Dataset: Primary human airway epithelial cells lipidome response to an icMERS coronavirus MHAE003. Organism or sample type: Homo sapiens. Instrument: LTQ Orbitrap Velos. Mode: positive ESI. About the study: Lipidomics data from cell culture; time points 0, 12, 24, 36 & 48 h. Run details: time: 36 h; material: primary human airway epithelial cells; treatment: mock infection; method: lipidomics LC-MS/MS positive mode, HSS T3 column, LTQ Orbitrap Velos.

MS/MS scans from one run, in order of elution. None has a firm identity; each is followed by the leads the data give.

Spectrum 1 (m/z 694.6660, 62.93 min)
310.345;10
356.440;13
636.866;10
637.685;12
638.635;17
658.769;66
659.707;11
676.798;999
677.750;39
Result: Ion formula probably C44H88NO4+. A better scan would help confirm this. Some main peaks are unassigned, so the spectrum may be mixed.

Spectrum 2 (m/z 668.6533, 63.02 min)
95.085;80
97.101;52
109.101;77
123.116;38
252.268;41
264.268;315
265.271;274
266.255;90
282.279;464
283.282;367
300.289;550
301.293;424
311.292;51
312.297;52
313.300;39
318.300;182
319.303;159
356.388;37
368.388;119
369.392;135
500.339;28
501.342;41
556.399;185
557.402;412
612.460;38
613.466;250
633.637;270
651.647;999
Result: Composition C42H86NO4+; not identified further.

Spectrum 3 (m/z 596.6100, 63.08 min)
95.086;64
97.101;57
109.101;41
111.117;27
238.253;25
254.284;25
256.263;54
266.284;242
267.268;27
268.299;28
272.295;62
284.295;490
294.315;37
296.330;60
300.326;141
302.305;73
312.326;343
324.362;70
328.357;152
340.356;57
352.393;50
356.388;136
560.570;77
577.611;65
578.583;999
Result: By mass alone: 97.101 C7H13+, 95.086 C7H11+.

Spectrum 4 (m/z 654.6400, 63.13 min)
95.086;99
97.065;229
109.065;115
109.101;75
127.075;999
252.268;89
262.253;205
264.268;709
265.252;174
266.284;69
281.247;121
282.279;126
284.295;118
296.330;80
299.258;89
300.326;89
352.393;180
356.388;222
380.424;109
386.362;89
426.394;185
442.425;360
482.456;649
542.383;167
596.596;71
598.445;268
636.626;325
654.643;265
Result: Tentatively the lipid Cer 41:0;O3 (C41H83NO4, [M+H]+). Estimated probability 0.58.
Peak assignments: m/z 95.086 C7H11+; m/z 97.065 C6H9O+; m/z 109.065 C7H9O+; m/z 109.101 C8H13+; m/z 127.075 C7H11O2+; m/z 252.268 C17H34N+; m/z 262.253 C18H32N+; m/z 264.268 C18H34N+; m/z 265.252 C18H33O+; m/z 266.284 C18H36N+; m/z 281.247 C18H33O2+; m/z 282.279 C18H36NO+; m/z 284.295 C18H38NO+; m/z 296.330 C20H42N+; m/z 299.258 C18H35O3+; m/z 300.326 C19H42NO+; m/z 352.393 C24H50N+; m/z 356.388 C23H50NO+; m/z 380.424 C26H54N+; m/z 386.362 C23H48NO3+; m/z 426.394 C26H52NO3+; m/z 442.425 C27H56NO3+; m/z 482.456 C30H60NO3+; m/z 596.596 C38H78NO3+ (C3H6O lost); m/z 636.626 C41H82NO3+ (H2O lost); m/z 654.643 C41H84NO4+ precursor

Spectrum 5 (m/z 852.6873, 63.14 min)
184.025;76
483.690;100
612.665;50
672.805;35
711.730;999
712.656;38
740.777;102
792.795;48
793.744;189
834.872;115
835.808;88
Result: Ion formula probably C50H95NO7P+. A better scan would help confirm this.

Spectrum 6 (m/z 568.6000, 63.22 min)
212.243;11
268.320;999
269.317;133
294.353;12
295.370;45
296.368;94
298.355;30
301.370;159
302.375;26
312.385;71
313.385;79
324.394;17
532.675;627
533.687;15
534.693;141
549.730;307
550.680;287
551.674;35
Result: Likely inorganic or metal-containing ion. A better scan would help confirm this. Estimated probability 0.76.

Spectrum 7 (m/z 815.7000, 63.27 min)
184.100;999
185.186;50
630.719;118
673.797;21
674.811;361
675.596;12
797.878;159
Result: Tentatively the lipid SM 42:1;O2 (C47H95N2O6P, [M+H]+). A better scan would help confirm this. Estimated probability 0.59.
Peak assignments: m/z 184.100 C12H12N2+•

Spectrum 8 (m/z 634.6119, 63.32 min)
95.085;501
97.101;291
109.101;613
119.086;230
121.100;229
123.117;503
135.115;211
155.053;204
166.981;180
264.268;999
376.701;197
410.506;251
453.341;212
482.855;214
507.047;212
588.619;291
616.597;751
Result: Likely the lipid Cer 41:2;O2 (C41H79NO3, [M+H]+). Estimated probability 0.81.
Peak assignments: m/z 95.085 C7H11+; m/z 97.101 C7H13+; m/z 109.101 C8H13+; m/z 119.086 C9H11+; m/z 121.100 C9H13+; m/z 123.117 C9H15+; m/z 264.268 C18H34N+

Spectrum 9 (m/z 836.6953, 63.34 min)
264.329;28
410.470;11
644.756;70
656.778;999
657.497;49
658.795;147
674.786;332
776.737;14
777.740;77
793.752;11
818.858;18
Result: Ion formula probably C50H94NO8+. A better scan would help confirm this. Some main peaks are unassigned, so the spectrum may be mixed.

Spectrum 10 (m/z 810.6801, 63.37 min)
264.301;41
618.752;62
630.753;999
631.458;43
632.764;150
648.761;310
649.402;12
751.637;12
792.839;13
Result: Composition C48H92NO8+; not identified further. A better scan would help confirm this. Some main peaks are unassigned, so the spectrum may be mixed.

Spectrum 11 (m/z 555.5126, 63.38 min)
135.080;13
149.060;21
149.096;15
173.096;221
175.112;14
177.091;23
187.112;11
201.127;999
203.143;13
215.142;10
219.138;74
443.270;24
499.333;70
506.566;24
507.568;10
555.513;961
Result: Candidate ion formulas, none certain: C38H67O2+ (80% of fragment height). If C38H67O2+: assigned ions: 219.138 C14H19O2+, 201.127 C14H17O+, 173.096 C12H13O+.

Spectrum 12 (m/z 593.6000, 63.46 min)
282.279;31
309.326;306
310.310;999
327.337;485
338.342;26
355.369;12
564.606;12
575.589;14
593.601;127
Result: [M+H]+ of C38H76N2O2; probably CCCCCCCCCCCCCCCCCC(=O)NCCNC(=O)CCCCCCCCCCCCCCCCC or a near isomer. Likely class: Fatty Acyls. Estimated probability 0.75.
Chance of each structure for C38H76N2O2 [M+H]+: CCCCCCCCCCCCCCCCCC(=O)NCCNC(=O)CCCCCCCCCCCCCCCCC, p=75%; something else, p=25%
Peak assignments: m/z 309.326 C20H41N2+; m/z 310.310 C20H40NO+; m/z 327.337 C20H43N2O+; m/z 593.601 C38H77N2O2+ precursor

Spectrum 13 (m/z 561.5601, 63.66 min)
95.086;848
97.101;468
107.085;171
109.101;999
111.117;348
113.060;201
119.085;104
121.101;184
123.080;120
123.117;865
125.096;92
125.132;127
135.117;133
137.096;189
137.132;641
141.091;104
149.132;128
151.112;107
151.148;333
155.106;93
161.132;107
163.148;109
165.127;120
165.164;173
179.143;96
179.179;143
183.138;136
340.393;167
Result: C38H73O2+; most likely C38H72O2 as [M+H]+. No structure assigned. Estimated probability 0.78.
Peak assignments: m/z 95.086 C7H11+; m/z 97.101 C7H13+; m/z 107.085 C8H11+; m/z 109.101 C8H13+; m/z 111.117 C8H15+; m/z 113.060 C6H9O2+; m/z 119.085 C9H11+; m/z 121.101 C9H13+; m/z 123.080 C8H11O+; m/z 123.117 C9H15+; m/z 125.096 C8H13O+; m/z 125.132 C9H17+; m/z 135.117 C10H15+; m/z 137.096 C9H13O+; m/z 137.132 C10H17+; m/z 141.091 C8H13O2+; m/z 149.132 C11H17+; m/z 151.112 C10H15O+; m/z 151.148 C11H19+; m/z 155.106 C9H15O2+; m/z 161.132 C12H17+; m/z 163.148 C12H19+; m/z 165.127 C11H17O+; m/z 165.164 C12H21+; m/z 179.143 C12H19O+; m/z 179.179 C13H23+; m/z 183.138 C11H19O2+

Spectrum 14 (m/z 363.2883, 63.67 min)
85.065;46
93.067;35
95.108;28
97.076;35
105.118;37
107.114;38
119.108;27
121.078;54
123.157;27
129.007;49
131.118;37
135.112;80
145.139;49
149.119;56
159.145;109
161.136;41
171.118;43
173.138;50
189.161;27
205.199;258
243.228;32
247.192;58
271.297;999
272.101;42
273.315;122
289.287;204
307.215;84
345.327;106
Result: Ion formula probably C23H39O3+.

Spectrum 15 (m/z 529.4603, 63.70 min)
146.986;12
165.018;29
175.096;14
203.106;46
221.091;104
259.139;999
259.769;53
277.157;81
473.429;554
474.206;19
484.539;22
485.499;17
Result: Composition C35H61O3+; not identified further. A better scan would help confirm this. Some main peaks are unassigned, so the spectrum may be mixed.
